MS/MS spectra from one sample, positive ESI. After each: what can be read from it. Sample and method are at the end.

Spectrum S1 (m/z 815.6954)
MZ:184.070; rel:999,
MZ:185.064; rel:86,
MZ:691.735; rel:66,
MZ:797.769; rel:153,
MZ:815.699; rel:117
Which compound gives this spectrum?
Ion formula C47H96N2O6P+; adduct and structure open. A better scan would help confirm this. Elutes at 24.0 min.

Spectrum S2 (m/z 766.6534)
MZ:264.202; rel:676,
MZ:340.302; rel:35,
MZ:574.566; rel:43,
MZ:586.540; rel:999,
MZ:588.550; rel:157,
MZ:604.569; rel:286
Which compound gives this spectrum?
Ion formula C46H88NO7+; adduct and structure open. A better scan would help confirm this. Elutes at 23.5 min.

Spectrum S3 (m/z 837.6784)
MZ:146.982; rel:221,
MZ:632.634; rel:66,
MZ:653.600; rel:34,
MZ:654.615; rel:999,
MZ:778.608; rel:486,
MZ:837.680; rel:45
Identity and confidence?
Mass differences fit C3H9N to 778.608. Probably SM 42:1;O2, C47H95N2O6P, as [M+Na]+. Elutes at 23.7 min.

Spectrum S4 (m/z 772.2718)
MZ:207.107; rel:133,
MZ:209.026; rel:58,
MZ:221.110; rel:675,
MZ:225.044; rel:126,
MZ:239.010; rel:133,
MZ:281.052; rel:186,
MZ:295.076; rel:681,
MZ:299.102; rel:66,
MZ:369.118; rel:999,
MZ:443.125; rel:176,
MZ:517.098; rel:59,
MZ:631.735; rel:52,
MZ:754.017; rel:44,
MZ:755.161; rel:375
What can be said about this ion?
Reads as siloxane background ion. A better scan would help confirm this. Elutes at 23.9 min.

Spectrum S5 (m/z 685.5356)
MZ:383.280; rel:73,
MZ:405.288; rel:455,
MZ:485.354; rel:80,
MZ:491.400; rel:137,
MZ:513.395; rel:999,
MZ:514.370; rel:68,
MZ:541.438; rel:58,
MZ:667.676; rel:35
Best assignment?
Ion formula probably C41H74NaO6+. This ion alone may not settle the call. Elutes at 23.7 min.

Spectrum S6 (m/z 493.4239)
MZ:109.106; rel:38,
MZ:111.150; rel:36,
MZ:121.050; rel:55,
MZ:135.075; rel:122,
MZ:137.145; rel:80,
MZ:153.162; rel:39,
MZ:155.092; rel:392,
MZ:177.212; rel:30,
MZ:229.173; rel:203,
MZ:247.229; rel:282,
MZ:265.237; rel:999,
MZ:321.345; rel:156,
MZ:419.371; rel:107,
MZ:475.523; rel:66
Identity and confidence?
Ion formula C31H57O4+; adduct and structure open. A better scan would help confirm this. Some main peaks are unassigned, so the spectrum may be mixed. Elutes at 23.6 min.

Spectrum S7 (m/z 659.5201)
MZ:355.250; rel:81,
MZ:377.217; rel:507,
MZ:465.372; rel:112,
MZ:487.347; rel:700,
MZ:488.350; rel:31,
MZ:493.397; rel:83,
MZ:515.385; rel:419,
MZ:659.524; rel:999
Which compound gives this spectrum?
Ion formula C39H72NaO6+; adduct and structure open. A better scan would help confirm this. Some main peaks are unassigned, so the spectrum may be mixed. Elutes at 23.6 min.

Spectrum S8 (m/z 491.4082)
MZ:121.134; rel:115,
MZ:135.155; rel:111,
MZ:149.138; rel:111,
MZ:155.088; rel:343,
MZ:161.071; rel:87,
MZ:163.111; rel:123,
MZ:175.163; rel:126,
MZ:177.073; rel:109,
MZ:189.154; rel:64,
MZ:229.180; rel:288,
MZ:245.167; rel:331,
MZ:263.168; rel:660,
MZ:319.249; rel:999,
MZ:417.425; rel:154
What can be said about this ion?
Ion formula C31H55O4+; adduct and structure open. A better scan would help confirm this. Some main peaks are unassigned, so the spectrum may be mixed. Elutes at 23.7 min.

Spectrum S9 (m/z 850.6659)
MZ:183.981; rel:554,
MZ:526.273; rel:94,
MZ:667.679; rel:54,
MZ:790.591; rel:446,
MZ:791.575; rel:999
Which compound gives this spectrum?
Ion formula probably C50H93NO7P+. Elutes at 23.9 min.

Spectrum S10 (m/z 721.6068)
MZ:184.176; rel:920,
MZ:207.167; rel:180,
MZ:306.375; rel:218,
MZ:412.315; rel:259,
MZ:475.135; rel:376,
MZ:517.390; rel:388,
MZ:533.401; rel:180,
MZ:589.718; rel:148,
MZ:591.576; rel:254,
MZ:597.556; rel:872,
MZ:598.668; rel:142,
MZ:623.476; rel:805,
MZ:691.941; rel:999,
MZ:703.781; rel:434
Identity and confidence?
Ion formula C43H81N2O6+; adduct and structure open. This ion alone may not settle the call. Elutes at 23.7 min.

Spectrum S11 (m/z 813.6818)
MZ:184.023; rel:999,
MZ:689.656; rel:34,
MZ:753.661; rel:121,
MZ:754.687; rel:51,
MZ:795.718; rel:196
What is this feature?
Mass differences fit C2H4O2 to 753.661. Ion formula probably C47H94N2O6P+. A better scan would help confirm this. Elutes at 23.9 min.

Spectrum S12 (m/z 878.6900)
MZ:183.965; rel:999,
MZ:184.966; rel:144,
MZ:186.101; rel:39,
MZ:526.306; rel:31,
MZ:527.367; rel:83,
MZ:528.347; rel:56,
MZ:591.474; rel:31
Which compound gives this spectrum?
Ion formula probably C52H95NO7P+. The selected precursor is its M+2 isotope peak. Elutes at 23.8 min.

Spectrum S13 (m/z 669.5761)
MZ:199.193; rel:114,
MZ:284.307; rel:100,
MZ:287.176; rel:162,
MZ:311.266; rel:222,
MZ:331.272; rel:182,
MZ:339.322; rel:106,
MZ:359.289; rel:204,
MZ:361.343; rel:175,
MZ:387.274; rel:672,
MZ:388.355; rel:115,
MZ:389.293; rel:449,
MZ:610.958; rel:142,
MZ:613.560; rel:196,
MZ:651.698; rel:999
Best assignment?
Ion formula C39H77N2O6+; adduct and structure open. This ion alone may not settle the call. Elutes at 23.5 min.

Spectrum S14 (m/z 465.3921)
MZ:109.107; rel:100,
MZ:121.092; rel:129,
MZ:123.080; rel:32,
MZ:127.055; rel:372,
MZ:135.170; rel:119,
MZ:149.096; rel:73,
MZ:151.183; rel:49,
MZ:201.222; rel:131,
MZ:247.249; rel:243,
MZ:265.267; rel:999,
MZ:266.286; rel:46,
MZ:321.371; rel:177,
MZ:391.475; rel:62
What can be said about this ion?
Ion formula C29H53O4+; adduct and structure open. A better scan would help confirm this. Some main peaks are unassigned, so the spectrum may be mixed. Elutes at 23.7 min.

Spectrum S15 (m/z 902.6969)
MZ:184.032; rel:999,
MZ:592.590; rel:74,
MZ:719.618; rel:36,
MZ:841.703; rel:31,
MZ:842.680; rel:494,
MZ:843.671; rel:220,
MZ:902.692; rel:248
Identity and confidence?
Mass differences fit C2H4O2 to 842.680. Ion formula probably C54H97NO7P+. A better scan would help confirm this. Elutes at 23.7 min.

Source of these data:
Sample origin: Homo sapiens
Mass spectrometer: LTQ Velos ETD
Clinical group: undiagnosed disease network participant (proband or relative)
Method: LC-MS/MS lipidomics positive mode
Material: blood plasma
Dataset: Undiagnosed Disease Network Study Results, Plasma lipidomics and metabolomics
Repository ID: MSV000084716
